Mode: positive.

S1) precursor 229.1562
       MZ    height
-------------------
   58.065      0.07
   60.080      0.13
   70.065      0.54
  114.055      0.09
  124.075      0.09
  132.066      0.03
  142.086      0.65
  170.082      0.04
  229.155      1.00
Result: Tentatively Tmap, CC(C(=O)N1CCCC1C(=O)[O-])[N+](C)(C)C or a related isomer (C11H21N2O3, [M]+). Likely class: Carboxylic acids and derivatives. Retention 14.0 min.
Chance of each structure for C11H20N2O3 [M]+: Tmap, CC(C(=O)N1CCCC1C(=O)[O-])[N+](C)(C)C (45%); other (55%)
Annotated peaks: 58.065 = C3H8N+ loss of C8H13NO3; 60.080 = C3H10N+ loss of C8H11NO3; 70.065 = C4H8N+ loss of C7H13NO3; 114.055 = C5H8NO2+ loss of C6H13NO; 124.075 = C7H10NO+ loss of C4H11NO2; 132.066 = C5H10NO3+ loss of C6H11N; 142.086 = C7H12NO2+ loss of C4H9NO; 170.082 = C8H12NO3+ loss of C3H9N; 229.155 = C11H21N2O3+ (precursor)

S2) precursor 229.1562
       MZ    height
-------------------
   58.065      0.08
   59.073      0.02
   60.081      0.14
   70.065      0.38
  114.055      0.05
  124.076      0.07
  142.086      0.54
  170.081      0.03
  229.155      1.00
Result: Tentatively Tmap, CC(C(=O)N1CCCC1C(=O)[O-])[N+](C)(C)C or a related isomer (C11H21N2O3, [M]+). Likely class: Carboxylic acids and derivatives. Retention 14.6 min.
Chance of each structure for C11H20N2O3 [M]+: Tmap, CC(C(=O)N1CCCC1C(=O)[O-])[N+](C)(C)C (45%); other (55%)
Annotated peaks: 58.065 = C3H8N+ loss of C8H13NO3; 60.081 = C3H10N+ loss of C8H11NO3; 70.065 = C4H8N+ loss of C7H13NO3; 114.055 = C5H8NO2+ loss of C6H13NO; 124.076 = C7H10NO+ loss of C4H11NO2; 142.086 = C7H12NO2+ loss of C4H9NO; 170.081 = C8H12NO3+ loss of C3H9N; 229.155 = C11H21N2O3+ (precursor)

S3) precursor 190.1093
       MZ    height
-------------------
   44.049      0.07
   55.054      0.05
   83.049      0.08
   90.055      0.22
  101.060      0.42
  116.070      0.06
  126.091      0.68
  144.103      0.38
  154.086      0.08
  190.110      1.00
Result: Losses from the precursor: 2 H2O to 154.086, CH2O2 to 144.103, CH2O2 + H2O to 126.091. Low-mass fragments fit 126.091 C7H12NO+, 101.060 C5H9O2+, 90.055 C3H8NO2+, 55.054 C4H7+, 44.049 C2H6N+. Retention 15.0 min.

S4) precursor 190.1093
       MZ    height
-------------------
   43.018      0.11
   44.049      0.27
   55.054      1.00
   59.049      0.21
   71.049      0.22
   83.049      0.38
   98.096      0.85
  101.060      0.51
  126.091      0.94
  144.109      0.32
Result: Tentative composition C8H16NO4+. Likely class: Carboxylic acids and derivatives. Retention 15.0 min.
Annotated peaks: 43.018 = C2H3O+ loss of C6H13NO3; 44.049 = C2H6N+ loss of C6H10O4; 55.054 = C4H7+ loss of C4H9NO4; 59.049 = C3H7O+ loss of C5H9NO3; 71.049 = C4H7O+ loss of C4H9NO3; 83.049 = C5H7O+ loss of C3H9NO3; 98.096 = C6H12N+ loss of C2H4O4; 101.060 = C5H9O2+ loss of C3H7NO2; 126.091 = C7H12NO+ loss of CH2O2 + H2O

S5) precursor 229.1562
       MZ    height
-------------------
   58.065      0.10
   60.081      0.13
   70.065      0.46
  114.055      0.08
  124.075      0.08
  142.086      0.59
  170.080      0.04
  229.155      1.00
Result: Tentatively Tmap, CC(C(=O)N1CCCC1C(=O)[O-])[N+](C)(C)C or a related isomer (C11H21N2O3, [M]+). Likely class: Carboxylic acids and derivatives. Retention 13.5 min.
Chance of each structure for C11H20N2O3 [M]+: Tmap, CC(C(=O)N1CCCC1C(=O)[O-])[N+](C)(C)C (44%); other (56%)
Annotated peaks: 58.065 = C3H8N+ loss of C8H13NO3; 60.081 = C3H10N+ loss of C8H11NO3; 70.065 = C4H8N+ loss of C7H13NO3; 114.055 = C5H8NO2+ loss of C6H13NO; 124.075 = C7H10NO+ loss of C4H11NO2; 142.086 = C7H12NO2+ loss of C4H9NO; 229.155 = C11H21N2O3+ (precursor)

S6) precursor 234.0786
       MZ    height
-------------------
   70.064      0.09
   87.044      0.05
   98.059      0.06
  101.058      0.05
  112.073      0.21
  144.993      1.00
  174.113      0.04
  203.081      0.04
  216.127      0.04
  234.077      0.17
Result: C7H17NNaO4S+; most likely C7H17NO4S as [M+Na]+. No structure assigned. Likely class: Organic sulfonic acids and derivatives. This scan alone may not settle the call. Retention 14.8 min.
Chance of each structure for C7H17NO4S [M+Na]+: C[N+](C)(CCO)CCCS(=O)(=O)[O-] (45%); other (55%)
Annotated peaks: 87.044 = C4H7O2+ loss of C3H10NNaO2S; 98.059 = C5H8NO+ loss of C2H9NaO3S; 112.073 = C4H11NNaO+ loss of C3H6O3S; 144.993 = C3H6NaO3S+ loss of C4H11NO; 234.077 = C7H17NNaO4S+ (precursor)

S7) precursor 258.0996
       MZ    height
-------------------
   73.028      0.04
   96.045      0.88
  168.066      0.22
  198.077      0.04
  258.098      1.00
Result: Losses from the precursor: C6H10O5 to 96.045. Low-mass fragments fit 96.045 C5H6NO+. Candidate ion formulas, none certain: C11H16NO6+ (73% of fragment height). Retention 15.3 min.

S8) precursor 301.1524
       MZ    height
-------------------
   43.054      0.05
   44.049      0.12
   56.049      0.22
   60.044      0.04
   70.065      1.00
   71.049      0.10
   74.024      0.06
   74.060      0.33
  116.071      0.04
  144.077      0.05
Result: C12H21N4O5+; most likely C12H20N4O5 as [M+H]+. No structure assigned. Likely class: Carboxylic acids and derivatives. This scan alone may not settle the call. Retention 13.0 min.
Chance of each structure for C12H20N4O5 [M+H]+: CC(=O)NC(CCCN=C1NC(=O)C(C)(CO)N1)C(=O)O (in silico) (13%); other (87%)
Annotated peaks: 43.054 = C3H7+; 44.049 = C2H6N+; 56.049 = C3H6N+; 60.044 = C2H6NO+; 70.065 = C4H8N+; 71.049 = C4H7O+; 74.024 = C2H4NO2+; 74.060 = C3H8NO+; 116.071 = C5H10NO2+ loss of C7H11N3O3; 144.077 = C5H10N3O2+ loss of C7H11NO3

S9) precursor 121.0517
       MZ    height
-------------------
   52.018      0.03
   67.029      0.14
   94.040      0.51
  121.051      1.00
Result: [M+H]+ of C5H4N4, probably Purine, c1ncc2nc[nH]c2n1. Retention 13.3 min.
Chance of each structure for C5H4N4 [M+H]+: Purine, c1ncc2nc[nH]c2n1 (86%); other (14%)
Annotated peaks: 52.018 = C3H2N+ loss of C2H3N3; 67.029 = C3H3N2+ loss of C2H2N2; 94.040 = C4H4N3+ loss of HCN; 121.051 = C5H5N4+ (precursor)

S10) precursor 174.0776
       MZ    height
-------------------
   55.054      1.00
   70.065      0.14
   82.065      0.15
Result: C7H12NO4+; most likely C7H11NO4 as [M+H]+. No structure assigned. Retention 15.1 min.
Annotated peaks: 55.054 = C4H7+ loss of C3H5NO4; 70.065 = C4H8N+ loss of C3H4O4; 82.065 = C5H8N+ loss of C2H4O4

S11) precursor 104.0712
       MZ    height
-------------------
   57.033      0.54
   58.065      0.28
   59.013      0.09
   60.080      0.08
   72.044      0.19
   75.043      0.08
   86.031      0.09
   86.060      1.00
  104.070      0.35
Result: Tentatively 3-aminoisobutanoic acid, CC(CN)C(=O)O or a related isomer (C4H9NO2, [M+H]+). Retention 14.8 min.
Chance of each structure for C4H9NO2 [M+H]+: 3-aminoisobutanoic acid, CC(CN)C(=O)O (39%); other (61%)
Annotated peaks: 57.033 = C3H5O+ loss of CH5NO; 58.065 = C3H8N+ loss of CH2O2; 59.013 = C2H3O2+ loss of C2H7N; 60.080 = C3H10N+ loss of CO2; 72.044 = C3H6NO+ loss of CH4O; 75.043 = C3H7O2+ loss of CH3N; 86.060 = C4H8NO+ loss of H2O; 104.070 = C4H10NO2+ (precursor)

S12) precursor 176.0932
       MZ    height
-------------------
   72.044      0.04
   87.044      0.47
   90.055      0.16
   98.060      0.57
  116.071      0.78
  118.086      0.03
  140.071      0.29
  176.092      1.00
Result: [M+H]+ of C7H13NO4, probably Spermidic acid, O=C(O)CCCNCCC(=O)O. Likely class: Carboxylic acids and derivatives. Retention 15.5 min.
Chance of each structure for C7H13NO4 [M+H]+: Spermidic acid, O=C(O)CCCNCCC(=O)O (71%); other (29%)
Annotated peaks: 72.044 = C3H6NO+ loss of C4H8O3; 87.044 = C4H7O2+ loss of C3H7NO2; 90.055 = C3H8NO2+ loss of C4H6O2; 98.060 = C5H8NO+ loss of C2H6O3; 116.071 = C5H10NO2+ loss of C2H4O2; 118.086 = C5H12NO2+ loss of C2H2O2; 140.071 = C7H10NO2+ loss of 2 H2O; 176.092 = C7H14NO4+ (precursor)

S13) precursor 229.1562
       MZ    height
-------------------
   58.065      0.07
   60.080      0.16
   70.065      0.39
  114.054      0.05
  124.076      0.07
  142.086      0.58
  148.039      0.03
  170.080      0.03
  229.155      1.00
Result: Tentatively Tmap, CC(C(=O)N1CCCC1C(=O)[O-])[N+](C)(C)C or a related isomer (C11H21N2O3, [M]+). Likely class: Carboxylic acids and derivatives. Retention 13.1 min.
Chance of each structure for C11H20N2O3 [M]+: Tmap, CC(C(=O)N1CCCC1C(=O)[O-])[N+](C)(C)C (44%); other (56%)
Annotated peaks: 58.065 = C3H8N+ loss of C8H13NO3; 60.080 = C3H10N+ loss of C8H11NO3; 70.065 = C4H8N+ loss of C7H13NO3; 114.054 = C5H8NO2+ loss of C6H13NO; 124.076 = C7H10NO+ loss of C4H11NO2; 142.086 = C7H12NO2+ loss of C4H9NO; 170.080 = C8H12NO3+ loss of C3H9N; 229.155 = C11H21N2O3+ (precursor)

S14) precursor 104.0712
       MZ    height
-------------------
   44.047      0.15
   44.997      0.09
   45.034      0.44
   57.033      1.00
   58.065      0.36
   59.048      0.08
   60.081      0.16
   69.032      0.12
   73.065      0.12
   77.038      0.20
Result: [M+H]+ of C4H9NO2; probably 3-aminoisobutanoic acid, CC(CN)C(=O)O or a near isomer. Likely class: Carboxylic acids and derivatives. Retention 14.8 min.
Chance of each structure for C4H9NO2 [M+H]+: 3-aminoisobutanoic acid, CC(CN)C(=O)O (45%); other (55%)
Annotated peaks: 44.997 = CHO2+ loss of C3H9N; 45.034 = C2H5O+ loss of C2H5NO; 57.033 = C3H5O+ loss of CH5NO; 58.065 = C3H8N+ loss of CH2O2; 60.081 = C3H10N+ loss of CO2

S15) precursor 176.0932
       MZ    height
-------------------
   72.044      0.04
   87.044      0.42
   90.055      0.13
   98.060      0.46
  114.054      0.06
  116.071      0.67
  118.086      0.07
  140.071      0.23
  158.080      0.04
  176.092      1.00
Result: [M+H]+ of C7H13NO4, probably Spermidic acid, O=C(O)CCCNCCC(=O)O. Likely class: Carboxylic acids and derivatives. Retention 15.4 min.
Chance of each structure for C7H13NO4 [M+H]+: Spermidic acid, O=C(O)CCCNCCC(=O)O (71%); other (29%)
Annotated peaks: 72.044 = C3H6NO+ loss of C4H8O3; 87.044 = C4H7O2+ loss of C3H7NO2; 90.055 = C3H8NO2+ loss of C4H6O2; 98.060 = C5H8NO+ loss of C2H6O3; 114.054 = C5H8NO2+ loss of C2H6O2; 116.071 = C5H10NO2+ loss of C2H4O2; 118.086 = C5H12NO2+ loss of C2H2O2; 140.071 = C7H10NO2+ loss of 2 H2O; 176.092 = C7H14NO4+ (precursor)

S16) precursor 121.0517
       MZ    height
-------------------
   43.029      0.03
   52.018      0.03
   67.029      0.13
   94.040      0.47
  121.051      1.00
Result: [M+H]+ of C5H4N4, probably Purine, c1ncc2nc[nH]c2n1. Retention 15.5 min.
Chance of each structure for C5H4N4 [M+H]+: Purine, c1ncc2nc[nH]c2n1 (86%); other (14%)
Annotated peaks: 52.018 = C3H2N+ loss of C2H3N3; 67.029 = C3H3N2+ loss of C2H2N2; 94.040 = C4H4N3+ loss of HCN; 121.051 = C5H5N4+ (precursor)

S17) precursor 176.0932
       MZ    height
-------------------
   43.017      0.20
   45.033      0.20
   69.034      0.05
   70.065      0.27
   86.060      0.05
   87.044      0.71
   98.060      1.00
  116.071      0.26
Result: [M+H]+ of C7H13NO4, probably Spermidic acid, O=C(O)CCCNCCC(=O)O. Likely class: Carboxylic acids and derivatives. Retention 15.5 min.
Chance of each structure for C7H13NO4 [M+H]+: Spermidic acid, O=C(O)CCCNCCC(=O)O (71%); other (29%)
Annotated peaks: 43.017 = C2H3O+ loss of C5H11NO3; 45.033 = C2H5O+ loss of C5H9NO3; 69.034 = C4H5O+ loss of C3H9NO3; 70.065 = C4H8N+ loss of C3H6O4; 86.060 = C4H8NO+ loss of C3H6O3; 87.044 = C4H7O2+ loss of C3H7NO2; 98.060 = C5H8NO+ loss of C2H6O3; 116.071 = C5H10NO2+ loss of C2H4O2

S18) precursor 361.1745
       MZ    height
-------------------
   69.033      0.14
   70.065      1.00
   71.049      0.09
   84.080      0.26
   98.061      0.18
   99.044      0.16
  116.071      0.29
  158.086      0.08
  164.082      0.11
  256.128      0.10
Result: Tentative composition C14H25N4O7+. Retention 15.0 min.
Chance of each structure for C14H24N4O7 [M+H]+: CC(=O)NC(CCCN=C1NC(=O)C(CC(O)C(O)CO)N1)C(=O)O (in silico) (17%); other (83%)
Annotated peaks: 69.033 = C4H5O+; 70.065 = C4H8N+; 71.049 = C4H7O+; 84.080 = C5H10N+; 98.061 = C5H8NO+; 99.044 = C5H7O2+; 116.071 = C5H10NO2+; 164.082 = C8H10N3O+ loss of C6H15NO6; 256.128 = C11H18N3O4+ loss of C3H7NO3

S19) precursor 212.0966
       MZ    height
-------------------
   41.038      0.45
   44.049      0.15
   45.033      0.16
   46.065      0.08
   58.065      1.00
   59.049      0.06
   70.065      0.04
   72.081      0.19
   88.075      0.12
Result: [M]+ of C7H18NO4S, probably C[N+](C)(CCO)CCCS(=O)(=O)[O-]. Likely class: Organic sulfonic acids and derivatives. Retention 13.6 min.
Chance of each structure for C7H17NO4S [M]+: C[N+](C)(CCO)CCCS(=O)(=O)[O-] (81%); other (19%)
Annotated peaks: 41.038 = C3H5+ loss of C4H13NO4S; 44.049 = C2H6N+ loss of C5H12O4S; 45.033 = C2H5O+ loss of C5H13NO3S; 46.065 = C2H8N+ loss of C5H10O4S; 58.065 = C3H8N+ dimethyliminium; 59.049 = C3H7O+ loss of C4H11NO3S; 70.065 = C4H8N+ loss of C3H10O4S; 72.081 = C4H10N+ loss of C3H8O4S; 88.075 = C4H10NO+ loss of C3H8O3S

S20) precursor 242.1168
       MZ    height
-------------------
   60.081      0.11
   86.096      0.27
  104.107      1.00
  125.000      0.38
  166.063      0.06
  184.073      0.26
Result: C8H21NO5P+; most likely C8H20NO5P as [M+H]+. No structure assigned. Retention 14.0 min.
Chance of each structure: C[N+](C)(C)CCOP(=O)(O)OCCCO as [M+H]+ (17%); CC(O)COP(=O)([O-])OCC[N+](C)(C)C as [M+H]+ (in silico) (10%); CC(CO)OP(=O)([O-])OCC[N+](C)(C)C as [M+H]+ (in silico) (5%); other (68%)
Annotated peaks: 60.081 = C3H10N+ loss of C5H11O5P; 86.096 = C5H12N+ loss of C3H9O5P; 104.107 = C5H14NO+ loss of C3H7O4P; 125.000 = C2H6O4P+ loss of C6H15NO; 166.063 = C5H13NO3P+ loss of C3H8O2; 184.073 = C5H15NO4P+ loss of C3H6O

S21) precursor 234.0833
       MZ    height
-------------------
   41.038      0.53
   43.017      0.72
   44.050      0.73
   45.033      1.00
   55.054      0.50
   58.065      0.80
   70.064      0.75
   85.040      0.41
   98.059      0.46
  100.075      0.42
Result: Low-mass fragments fit 100.075 C5H10NO+, 85.040 C3H5N2O+, 58.065 C3H8N+, 44.050 C2H6N+, 41.038 C3H5+. Retention 15.3 min.

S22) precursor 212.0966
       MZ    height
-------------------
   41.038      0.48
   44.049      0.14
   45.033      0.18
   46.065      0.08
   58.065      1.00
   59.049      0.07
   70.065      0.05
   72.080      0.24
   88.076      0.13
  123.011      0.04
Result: [M]+ of C7H18NO4S, probably C[N+](C)(CCO)CCCS(=O)(=O)[O-]. Likely class: Organic sulfonic acids and derivatives. Retention 15.1 min.
Chance of each structure for C7H17NO4S [M]+: C[N+](C)(CCO)CCCS(=O)(=O)[O-] (81%); other (19%)
Annotated peaks: 41.038 = C3H5+ loss of C4H13NO4S; 44.049 = C2H6N+ loss of C5H12O4S; 45.033 = C2H5O+ loss of C5H13NO3S; 46.065 = C2H8N+ loss of C5H10O4S; 58.065 = C3H8N+ dimethyliminium; 59.049 = C3H7O+ loss of C4H11NO3S; 70.065 = C4H8N+ loss of C3H10O4S; 72.080 = C4H10N+ loss of C3H8O4S; 88.076 = C4H10NO+ loss of C3H8O3S; 123.011 = C3H7O3S+ loss of C4H11NO

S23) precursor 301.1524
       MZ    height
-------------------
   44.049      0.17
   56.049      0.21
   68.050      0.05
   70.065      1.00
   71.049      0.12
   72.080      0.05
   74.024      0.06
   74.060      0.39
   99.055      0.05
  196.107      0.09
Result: C12H21N4O5+; most likely C12H20N4O5 as [M+H]+. No structure assigned. Likely class: Carboxylic acids and derivatives. This scan alone may not settle the call. Retention 13.1 min.
Chance of each structure for C12H20N4O5 [M+H]+: CC(=O)NC(CCCN=C1NC(=O)C(C)(CO)N1)C(=O)O (in silico) (13%); other (87%)
Annotated peaks: 44.049 = C2H6N+; 56.049 = C3H6N+; 68.050 = C4H6N+; 70.065 = C4H8N+; 71.049 = C4H7O+; 72.080 = C4H10N+; 74.024 = C2H4NO2+; 74.060 = C3H8NO+; 99.055 = C4H7N2O+; 196.107 = C9H14N3O2+ loss of C3H7NO3

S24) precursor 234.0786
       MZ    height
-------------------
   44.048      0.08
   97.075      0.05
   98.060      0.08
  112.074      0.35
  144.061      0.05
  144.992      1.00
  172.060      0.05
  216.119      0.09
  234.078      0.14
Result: C7H17NNaO4S+; most likely C7H17NO4S as [M+Na]+. No structure assigned. Likely class: Organic sulfonic acids and derivatives. This scan alone may not settle the call. Retention 14.8 min.
Chance of each structure for C7H17NO4S [M+Na]+: C[N+](C)(CCO)CCCS(=O)(=O)[O-] (48%); other (52%)
Annotated peaks: 98.060 = C5H8NO+ loss of C2H9NaO3S; 112.074 = C4H11NNaO+ loss of C3H6O3S; 144.992 = C3H6NaO3S+ loss of C4H11NO; 234.078 = C7H17NNaO4S+ (precursor)

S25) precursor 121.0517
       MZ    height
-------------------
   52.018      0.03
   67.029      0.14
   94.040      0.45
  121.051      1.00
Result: [M+H]+ of C5H4N4, probably Purine, c1ncc2nc[nH]c2n1. Retention 14.8 min.
Chance of each structure for C5H4N4 [M+H]+: Purine, c1ncc2nc[nH]c2n1 (86%); other (14%)
Annotated peaks: 52.018 = C3H2N+ loss of C2H3N3; 67.029 = C3H3N2+ loss of C2H2N2; 94.040 = C4H4N3+ loss of HCN; 121.051 = C5H5N4+ (precursor)

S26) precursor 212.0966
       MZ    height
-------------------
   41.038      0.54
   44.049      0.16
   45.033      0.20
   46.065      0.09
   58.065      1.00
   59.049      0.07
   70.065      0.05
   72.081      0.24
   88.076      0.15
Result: [M]+ of C7H18NO4S, probably C[N+](C)(CCO)CCCS(=O)(=O)[O-]. Likely class: Organic sulfonic acids and derivatives. Retention 13.1 min.
Chance of each structure for C7H17NO4S [M]+: C[N+](C)(CCO)CCCS(=O)(=O)[O-] (81%); other (19%)
Annotated peaks: 41.038 = C3H5+ loss of C4H13NO4S; 44.049 = C2H6N+ loss of C5H12O4S; 45.033 = C2H5O+ loss of C5H13NO3S; 46.065 = C2H8N+ loss of C5H10O4S; 58.065 = C3H8N+ dimethyliminium; 59.049 = C3H7O+ loss of C4H11NO3S; 70.065 = C4H8N+ loss of C3H10O4S; 72.081 = C4H10N+ loss of C3H8O4S; 88.076 = C4H10NO+ loss of C3H8O3S

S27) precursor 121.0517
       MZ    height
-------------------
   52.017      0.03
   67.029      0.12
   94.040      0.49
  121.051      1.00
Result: [M+H]+ of C5H4N4, probably Purine, c1ncc2nc[nH]c2n1. Retention 13.9 min.
Chance of each structure for C5H4N4 [M+H]+: Purine, c1ncc2nc[nH]c2n1 (86%); other (14%)
Annotated peaks: 52.017 = C3H2N+ loss of C2H3N3; 67.029 = C3H3N2+ loss of C2H2N2; 94.040 = C4H4N3+ loss of HCN; 121.051 = C5H5N4+ (precursor)

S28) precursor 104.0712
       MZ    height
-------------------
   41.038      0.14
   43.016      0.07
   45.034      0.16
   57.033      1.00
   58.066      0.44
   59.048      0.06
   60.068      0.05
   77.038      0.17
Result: [M+H]+ of C4H9NO2; probably 3-aminoisobutanoic acid, CC(CN)C(=O)O or a near isomer. Likely class: Carboxylic acids and derivatives. Retention 14.9 min.
Chance of each structure for C4H9NO2 [M+H]+: 3-aminoisobutanoic acid, CC(CN)C(=O)O (45%); other (55%)
Annotated peaks: 41.038 = C3H5+ loss of CH5NO2; 45.034 = C2H5O+ loss of C2H5NO; 57.033 = C3H5O+ loss of CH5NO; 58.066 = C3H8N+ loss of CH2O2

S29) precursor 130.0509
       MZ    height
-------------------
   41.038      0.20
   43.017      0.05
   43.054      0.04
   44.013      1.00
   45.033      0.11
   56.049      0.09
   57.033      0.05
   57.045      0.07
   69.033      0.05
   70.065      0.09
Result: Tentative composition C5H8NO3+. Retention 13.4 min.
Annotated peaks: 41.038 = C3H5+ loss of C2H3NO3; 43.017 = C2H3O+ loss of C3H5NO2; 43.054 = C3H7+ loss of C2HNO3; 44.013 = CH2NO+ loss of C4H6O2; 45.033 = C2H5O+ loss of C3H3NO2; 56.049 = C3H6N+ loss of C2H2O3; 57.033 = C3H5O+ loss of C2H3NO2; 69.033 = C4H5O+ loss of CH3NO2

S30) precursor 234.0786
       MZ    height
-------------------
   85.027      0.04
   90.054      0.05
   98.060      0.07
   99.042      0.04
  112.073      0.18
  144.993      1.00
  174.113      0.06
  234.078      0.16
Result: C7H17NNaO4S+; most likely C7H17NO4S as [M+Na]+. No structure assigned. Likely class: Organic sulfonic acids and derivatives. This scan alone may not settle the call. Retention 15.2 min.
Chance of each structure for C7H17NO4S [M+Na]+: C[N+](C)(CCO)CCCS(=O)(=O)[O-] (45%); other (55%)
Annotated peaks: 85.027 = C4H5O2+ loss of C3H12NNaO2S; 90.054 = C3H8NO2+ loss of C4H9NaO2S; 98.060 = C5H8NO+ loss of C2H9NaO3S; 99.042 = C3H8NaO2+ loss of C4H9NO2S; 112.073 = C4H11NNaO+ loss of C3H6O3S; 144.993 = C3H6NaO3S+ loss of C4H11NO; 234.078 = C7H17NNaO4S+ (precursor)

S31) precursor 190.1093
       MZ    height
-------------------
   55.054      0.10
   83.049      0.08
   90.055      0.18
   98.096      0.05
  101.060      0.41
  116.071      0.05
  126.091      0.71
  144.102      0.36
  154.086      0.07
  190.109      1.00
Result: Losses from the precursor: 2 H2O to 154.086, CH2O2 to 144.102, CH2O2 + H2O to 126.091. Low-mass fragments fit 126.091 C7H12NO+, 116.071 C5H10NO2+, 98.096 C6H12N+, 55.054 C4H7+. Retention 15.0 min.

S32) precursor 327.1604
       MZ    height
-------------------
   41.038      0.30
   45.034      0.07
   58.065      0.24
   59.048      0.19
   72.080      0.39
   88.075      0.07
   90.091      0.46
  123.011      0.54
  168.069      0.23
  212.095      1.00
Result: Candidate ion formulas, none certain: C12H27N2O6S+ (76% of fragment height). The first would be C12H26N2O6S as [M+H]+. Under C12H27N2O6S+: main product ions: 212.095 C7H18NO4S+, 168.069 C5H14NO3S+, 123.011 C3H7O3S+, 90.091 C4H12NO+, 88.075 C4H10NO+, 72.080 C4H10N+, 59.048 C3H7O+, 58.065 C3H8N+, 45.034 C2H5O+, 41.038 C3H5+. Retention 14.3 min.

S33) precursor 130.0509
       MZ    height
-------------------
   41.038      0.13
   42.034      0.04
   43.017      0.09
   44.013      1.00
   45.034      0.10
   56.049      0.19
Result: Tentative composition C5H8NO3+. Retention 13.3 min.
Annotated peaks: 41.038 = C3H5+ loss of C2H3NO3; 42.034 = C2H4N+ loss of C3H4O3; 43.017 = C2H3O+ loss of C3H5NO2; 44.013 = CH2NO+ loss of C4H6O2; 45.034 = C2H5O+ loss of C3H3NO2; 56.049 = C3H6N+ loss of C2H2O3

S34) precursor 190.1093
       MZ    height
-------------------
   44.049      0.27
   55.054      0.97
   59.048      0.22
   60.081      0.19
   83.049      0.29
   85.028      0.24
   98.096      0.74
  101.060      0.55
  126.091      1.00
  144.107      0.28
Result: Tentative composition C8H16NO4+. Likely class: Carboxylic acids and derivatives. Retention 15.0 min.
Annotated peaks: 44.049 = C2H6N+ loss of C6H10O4; 55.054 = C4H7+ loss of C4H9NO4; 59.048 = C3H7O+ loss of C5H9NO3; 60.081 = C3H10N+ loss of C5H6O4; 83.049 = C5H7O+ loss of C3H9NO3; 85.028 = C4H5O2+ loss of C4H11NO2; 98.096 = C6H12N+ loss of C2H4O4; 101.060 = C5H9O2+ loss of C3H7NO2; 126.091 = C7H12NO+ loss of CH2O2 + H2O

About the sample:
Sample origin: Mus musculus
MS platform: Agilent 6545 series quadrupole
Run details: time: day 14; strain: C57BL/6; material: feces; mouse group: C
Data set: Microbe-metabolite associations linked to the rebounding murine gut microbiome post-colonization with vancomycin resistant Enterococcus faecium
